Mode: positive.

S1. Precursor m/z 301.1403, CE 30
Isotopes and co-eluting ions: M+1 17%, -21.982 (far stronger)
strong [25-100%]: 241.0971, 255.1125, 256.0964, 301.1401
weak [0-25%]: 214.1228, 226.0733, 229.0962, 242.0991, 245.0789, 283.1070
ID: Ion formula C16H22NaO4+; adduct and structure open. This scan alone may not settle the call. Some main peaks are unassigned, so the spectrum may be mixed. It comes off at 537 s.

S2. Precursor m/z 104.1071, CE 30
strong [25-100%]: 58.0659 [C3H8N+ dimethyliminium], 104.1072 [precursor]
weak [0-25%]: 60.0815 [C3H10N+ protonated trimethylamine], 69.0341, 86.0604, 87.0444
ID: [M]+ of C5H14NO: Choline, C[N+](C)(C)CCO. Class: Organonitrogen compounds. This scan alone may not settle the call. The spectrum may be mixed. It comes off at 540 s.
Structure candidates for C5H14NO [M]+, most likely first: 0.91 Choline, C[N+](C)(C)CCO; 0.09 other

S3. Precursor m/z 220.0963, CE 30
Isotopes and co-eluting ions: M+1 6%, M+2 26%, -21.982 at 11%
strong [25-100%]: 104.1073, 174.0911 [C11H12NO+ loss of CH2O2], 203.1024, 220.0968 [precursor]
weak [0-25%]: 90.0553 [C3H8NO2+], 105.0699 [C8H9+], 120.0810 [C8H10N+], 146.0963 [C10H12N+ loss of C2H2O3], 156.0809 [C11H10N+ loss of CH2O2 + H2O], 162.0756
ID: Tentative composition C12H14NO3+. It comes off at 545 s.

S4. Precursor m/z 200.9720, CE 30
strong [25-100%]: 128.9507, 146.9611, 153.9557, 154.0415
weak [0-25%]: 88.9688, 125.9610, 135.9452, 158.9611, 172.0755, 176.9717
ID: Reads as inorganic or metal-containing ion. The spectrum may be mixed. It comes off at 550 s.

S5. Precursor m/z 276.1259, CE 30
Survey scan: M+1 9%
strong [25-100%]: 95.0860 [C7H11+], 109.1013 [C8H13+], 120.0119 [C3H6NO2S+], 122.0271 [C3H8NO2S+], 126.1279 [C8H16N+], 137.0965 [C9H13O+], 155.1063 [C9H15O2+], 214.0708, 276.1262 [precursor]
weak [0-25%]: 93.0705 [C7H9+]
ID: Ion C12H22NO4S+, likely [M+H]+ of C12H21NO4S; structure open. Class: Carboxylic acids and derivatives. It comes off at 552 s.

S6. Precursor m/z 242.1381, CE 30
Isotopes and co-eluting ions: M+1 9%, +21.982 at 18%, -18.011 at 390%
strong [25-100%]: 57.0344 [C3H5O+], 76.0400 [C2H6NO2+], 93.0704 [C7H9+], 111.0811 [C7H11O+], 114.0552 [C5H8NO2+], 121.1009 [C9H13+], 139.1117 [C9H15O+], 167.1065 [C10H15O2+ loss of C2H5NO2], 197.0900
weak [0-25%]: 196.1340 [C11H18NO2+ loss of CH2O2]
ID: Ion C12H20NO4+, likely [M+H]+ of C12H19NO4; structure open. Class: Carboxylic acids and derivatives. It comes off at 552 s.

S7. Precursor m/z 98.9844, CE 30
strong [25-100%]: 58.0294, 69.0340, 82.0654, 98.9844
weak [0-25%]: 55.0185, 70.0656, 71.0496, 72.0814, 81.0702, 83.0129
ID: No confident formula. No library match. The spectrum may be mixed. It comes off at 553 s.

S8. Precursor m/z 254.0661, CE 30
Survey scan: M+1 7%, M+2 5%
strong [25-100%]: 88.0219 [C3H6NS+]
ID: Ion C12H16NOS2+, likely [M+H]+ of C12H15NOS2; structure open. It comes off at 554 s.
Structure candidates for C12H15NOS2 [M+H]+, most likely first: 0.15 Cc1ccc(C(=O)CSC(=S)N(C)C)cc1 (in silico); 0.85 other

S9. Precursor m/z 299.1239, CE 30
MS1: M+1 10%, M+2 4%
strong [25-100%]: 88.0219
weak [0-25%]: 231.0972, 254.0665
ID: Ranked ion formulas (unconfirmed): C14H23N2OS2+ (score 0.41, explains 84%). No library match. It comes off at 554 s.

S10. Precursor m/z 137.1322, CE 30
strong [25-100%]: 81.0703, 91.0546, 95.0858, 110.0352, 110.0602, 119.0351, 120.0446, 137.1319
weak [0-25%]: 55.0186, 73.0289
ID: Ion formula C10H17+; adduct and structure open. The spectrum may be mixed. It comes off at 556 s.

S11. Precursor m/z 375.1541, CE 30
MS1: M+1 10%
strong [25-100%]: 194.0811 [C10H12NO3+]
weak [0-25%]: 152.0703 [C8H10NO2+], 195.0854
ID: Ion C19H23N2O6+, likely [M+H]+ of C19H22N2O6; structure open. It comes off at 563 s.
Structure candidates for C19H22N2O6 [M+H]+, most likely first: 0.46 Cc1c(C=O)[nH]c(Cc2[nH]c(C=O)c(C)c2CCC(=O)O)c1CCC(=O)O; 0.03 Cc1c(Cc2[nH]c(C=O)c(CCC(=O)O)c2C)[nH]c(C=O)c1CCC(=O)O (in silico); 0.51 other

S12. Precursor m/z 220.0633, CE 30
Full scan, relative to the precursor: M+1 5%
strong [25-100%]: 57.0706 [C4H9+], 84.0811 [C5H10N+], 90.0552 [C3H8NO2+], 104.1072 [C5H14NO+], 145.9904 [C4H4NO3S+ loss of C4H10O], 203.1024, 220.0629 [precursor]
weak [0-25%]: 59.9909 [CH2NS+], 162.0760 [C6H12NO4+ loss of C2H2S], 174.0579 [C7H12NO2S+ loss of CH2O2]
ID: Ion C8H14NO4S+, likely [M+H]+ of C8H13NO4S; structure open. This scan alone may not settle the call. It comes off at 569 s.

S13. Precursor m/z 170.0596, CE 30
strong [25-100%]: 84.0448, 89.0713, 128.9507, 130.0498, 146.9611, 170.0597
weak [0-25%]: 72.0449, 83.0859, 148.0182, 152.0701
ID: Tentative composition C11H8NO+. This spectrum alone may not be enough to confirm it. Some main peaks are unassigned, so the spectrum may be mixed. The spectrum may be mixed. It comes off at 569 s.

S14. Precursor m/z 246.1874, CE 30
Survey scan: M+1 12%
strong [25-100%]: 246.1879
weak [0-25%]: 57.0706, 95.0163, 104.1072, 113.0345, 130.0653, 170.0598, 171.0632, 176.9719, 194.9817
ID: Small ions: 130.0653 C9H8N+, 104.1072 C5H14NO+. Possible markers: 130.0653 (indole methylene), 104.1072 (choline). No confident formula. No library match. It comes off at 572 s.

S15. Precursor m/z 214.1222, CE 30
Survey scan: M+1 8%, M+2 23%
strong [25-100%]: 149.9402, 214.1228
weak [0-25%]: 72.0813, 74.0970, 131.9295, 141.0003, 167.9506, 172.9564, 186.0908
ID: Tentative composition C14H16NO+. This spectrum alone may not be enough to confirm it. Some main peaks are unassigned, so the spectrum may be mixed. It comes off at 575 s.

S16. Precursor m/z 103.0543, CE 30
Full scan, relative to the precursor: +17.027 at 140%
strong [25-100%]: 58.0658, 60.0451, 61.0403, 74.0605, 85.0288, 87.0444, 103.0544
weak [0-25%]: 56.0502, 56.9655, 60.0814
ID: Tentative composition C8H7+. This spectrum alone may not be enough to confirm it. Some main peaks are unassigned, so the spectrum may be mixed. It comes off at 581 s.

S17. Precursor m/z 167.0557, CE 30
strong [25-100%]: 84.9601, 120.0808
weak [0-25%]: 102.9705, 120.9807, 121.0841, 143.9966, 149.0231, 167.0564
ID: Tentative composition C6H7N4O2+. This spectrum alone may not be enough to confirm it. Some main peaks are unassigned, so the spectrum may be mixed. The spectrum may be mixed. It comes off at 582 s.

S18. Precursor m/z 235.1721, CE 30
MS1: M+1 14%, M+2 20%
strong [25-100%]: 105.0370 [C4H9OS+], 235.1721 [precursor]
weak [0-25%]: 57.0706 [C4H9+], 71.0861 [C5H11+], 87.0267 [C4H7S+]
ID: Tentative composition C12H27O2S+. It comes off at 585 s.

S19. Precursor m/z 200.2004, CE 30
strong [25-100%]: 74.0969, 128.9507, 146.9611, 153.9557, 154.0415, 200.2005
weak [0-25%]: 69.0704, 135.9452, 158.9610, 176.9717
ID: Ion C12H26NO+, likely [M+H]+ of C12H25NO; structure open. Some main peaks are unassigned, so the spectrum may be mixed. The spectrum may be mixed. It comes off at 590 s.

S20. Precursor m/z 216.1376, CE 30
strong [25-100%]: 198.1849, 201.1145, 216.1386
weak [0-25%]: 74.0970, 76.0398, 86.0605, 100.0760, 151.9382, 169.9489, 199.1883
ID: Ion formula C14H18NO+; adduct and structure open. This ion alone may not settle the call. The spectrum may be mixed. It comes off at 595 s.

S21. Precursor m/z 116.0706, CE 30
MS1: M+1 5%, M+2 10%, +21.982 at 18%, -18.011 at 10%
strong [25-100%]: 70.0657 [C4H8N+ pyrrolinium (proline/pyrrolidine immonium)], 116.0706 [precursor]
weak [0-25%]: 72.0449 [C3H6NO+ loss of C2H4O]
ID: Likely Proline, O=C(O)C1CCCN1 (C5H9NO2, [M+H]+). Class: Carboxylic acids and derivatives. It comes off at 597 s.
Structure candidates for C5H9NO2 [M+H]+, most likely first: 0.79 Proline, O=C(O)C1CCCN1; 0.21 other

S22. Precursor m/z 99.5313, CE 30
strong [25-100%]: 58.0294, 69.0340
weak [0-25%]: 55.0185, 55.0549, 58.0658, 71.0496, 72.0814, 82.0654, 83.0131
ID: No confident formula. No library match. The spectrum may be mixed. It comes off at 600 s.

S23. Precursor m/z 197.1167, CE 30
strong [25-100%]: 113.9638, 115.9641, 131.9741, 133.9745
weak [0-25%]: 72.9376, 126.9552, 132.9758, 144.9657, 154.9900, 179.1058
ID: Ion C11H17O3+, likely [M+H]+ of C11H16O3; structure open. Some main peaks are unassigned, so the spectrum may be mixed. The spectrum may be mixed. It comes off at 602 s.

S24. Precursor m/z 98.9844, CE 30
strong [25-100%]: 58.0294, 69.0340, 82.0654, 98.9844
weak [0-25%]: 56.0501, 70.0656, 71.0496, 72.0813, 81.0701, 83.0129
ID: No confident formula. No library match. The spectrum may be mixed. It comes off at 604 s.

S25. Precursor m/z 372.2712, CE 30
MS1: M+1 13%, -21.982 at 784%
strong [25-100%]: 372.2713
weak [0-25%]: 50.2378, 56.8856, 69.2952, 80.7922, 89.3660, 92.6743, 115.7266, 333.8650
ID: Tentative composition C18H39NNaO5+. This ion alone may not settle the call. It comes off at 605 s.

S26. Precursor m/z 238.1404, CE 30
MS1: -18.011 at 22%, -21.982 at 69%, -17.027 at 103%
strong [25-100%]: 131.0854 [C10H11+], 238.1408 [precursor]
weak [0-25%]: 91.0545 [C7H7+], 132.0888, 167.9931, 172.9777, 222.1395
ID: Ion C11H21NNaO3+, likely [M+Na]+ of C11H21NO3; structure open. This ion alone may not settle the call. It comes off at 607 s.

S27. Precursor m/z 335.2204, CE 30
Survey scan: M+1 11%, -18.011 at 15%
strong [25-100%]: 99.0811 [C6H11O+], 141.1274 [C9H17O+]
weak [0-25%]: 67.0549 [C5H7+], 71.0863 [C5H11+], 81.0704 [C6H9+], 93.0705 [C7H9+], 151.1124 [C10H15O+], 161.0966 [C11H13O+], 331.8141, 335.2184 [precursor]
ID: Tentative composition C20H31O4+. It comes off at 607 s.

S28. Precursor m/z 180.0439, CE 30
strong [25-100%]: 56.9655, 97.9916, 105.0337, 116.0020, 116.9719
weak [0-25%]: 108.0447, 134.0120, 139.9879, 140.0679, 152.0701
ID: Likely calcium adduct ion: CaC6H10N3O+. The spectrum may be mixed. It comes off at 607 s.

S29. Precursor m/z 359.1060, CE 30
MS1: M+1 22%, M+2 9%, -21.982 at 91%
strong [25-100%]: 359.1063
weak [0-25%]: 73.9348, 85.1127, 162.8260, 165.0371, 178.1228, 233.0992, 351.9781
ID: Ion formula C13H24N2NaO4S2+; adduct and structure open. This ion alone may not settle the call. It comes off at 608 s.

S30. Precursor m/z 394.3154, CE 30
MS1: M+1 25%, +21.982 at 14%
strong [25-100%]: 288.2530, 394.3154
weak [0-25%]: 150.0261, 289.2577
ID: Ranked ion formulas (unconfirmed): C20H44NO6+ (score 0.71, explains 45%). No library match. It comes off at 610 s.

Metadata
Organism or sample type: Mus musculus
Acquired on: Thermo Q Exactive Orbitrap
Run details: strain: C57BL/6; treatment: unilateral ischemia-reperfusion (UIR); material: kidney; time: day 21 after surgery; method: positive mode; chromatography: Reversed phase; ACQUITY UPLC® HSS T3 column
Title: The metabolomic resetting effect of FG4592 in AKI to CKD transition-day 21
